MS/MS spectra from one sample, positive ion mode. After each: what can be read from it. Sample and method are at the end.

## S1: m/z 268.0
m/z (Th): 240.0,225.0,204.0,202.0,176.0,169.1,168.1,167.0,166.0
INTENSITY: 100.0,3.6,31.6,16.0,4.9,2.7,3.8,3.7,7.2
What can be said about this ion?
Likely inorganic or metal-containing ion. This scan alone may not settle the call. Elutes at 123 s. Energy setting: 35.

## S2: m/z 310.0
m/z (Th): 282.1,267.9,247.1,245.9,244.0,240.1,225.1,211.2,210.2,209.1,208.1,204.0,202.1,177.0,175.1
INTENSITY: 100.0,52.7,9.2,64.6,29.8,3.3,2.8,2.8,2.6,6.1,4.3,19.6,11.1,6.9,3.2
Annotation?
Likely inorganic or metal-containing ion. This scan alone may not settle the call. Elutes at 119 s. Energy setting: 35.

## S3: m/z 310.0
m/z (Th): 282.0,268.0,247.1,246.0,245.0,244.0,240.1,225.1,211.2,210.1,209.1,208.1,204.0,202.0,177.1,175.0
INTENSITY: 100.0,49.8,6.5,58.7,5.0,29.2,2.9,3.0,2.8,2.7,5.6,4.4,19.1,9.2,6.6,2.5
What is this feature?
Likely inorganic or metal-containing ion. This scan alone may not settle the call. Elutes at 122 s. Energy setting: 35.

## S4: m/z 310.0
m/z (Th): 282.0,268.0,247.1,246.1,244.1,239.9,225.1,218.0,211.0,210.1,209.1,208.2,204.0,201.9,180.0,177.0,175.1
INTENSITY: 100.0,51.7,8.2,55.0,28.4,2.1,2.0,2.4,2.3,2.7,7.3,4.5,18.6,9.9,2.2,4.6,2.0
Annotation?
Likely inorganic or metal-containing ion. This scan alone may not settle the call. Elutes at 124 s. Energy setting: 35.

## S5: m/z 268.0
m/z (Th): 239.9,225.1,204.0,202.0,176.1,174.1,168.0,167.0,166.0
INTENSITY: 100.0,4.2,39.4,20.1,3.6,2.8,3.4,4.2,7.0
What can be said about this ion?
Likely inorganic or metal-containing ion. This scan alone may not settle the call. Elutes at 121 s. Energy setting: 35.

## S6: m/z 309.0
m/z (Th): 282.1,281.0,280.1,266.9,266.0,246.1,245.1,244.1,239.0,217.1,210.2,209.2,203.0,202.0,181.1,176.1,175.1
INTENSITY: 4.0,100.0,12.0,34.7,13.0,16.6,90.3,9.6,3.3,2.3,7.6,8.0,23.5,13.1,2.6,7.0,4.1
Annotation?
Likely siloxane background ion. This scan alone may not settle the call. Elutes at 119 s. Energy setting: 35.

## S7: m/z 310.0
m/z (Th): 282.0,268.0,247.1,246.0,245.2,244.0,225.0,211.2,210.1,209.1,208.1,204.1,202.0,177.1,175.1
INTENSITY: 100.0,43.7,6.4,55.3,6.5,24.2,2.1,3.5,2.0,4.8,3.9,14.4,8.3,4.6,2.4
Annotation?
Likely inorganic or metal-containing ion. This scan alone may not settle the call. Elutes at 120 s. Energy setting: 35.

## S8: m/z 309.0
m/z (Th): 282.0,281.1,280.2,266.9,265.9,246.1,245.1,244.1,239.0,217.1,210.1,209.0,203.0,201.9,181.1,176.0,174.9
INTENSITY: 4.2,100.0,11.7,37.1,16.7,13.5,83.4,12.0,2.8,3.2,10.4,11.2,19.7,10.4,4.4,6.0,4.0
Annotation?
Likely siloxane background ion. This scan alone may not settle the call. Elutes at 121 s. Energy setting: 35.

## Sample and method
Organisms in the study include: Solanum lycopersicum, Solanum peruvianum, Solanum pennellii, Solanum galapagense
Acquired on: LTQ-FT (Thermo Fisher Scientific)
Sample metadata: cultivar: Micro-Tom; organism: Solanum lycopersicum; tissue: fruit
Data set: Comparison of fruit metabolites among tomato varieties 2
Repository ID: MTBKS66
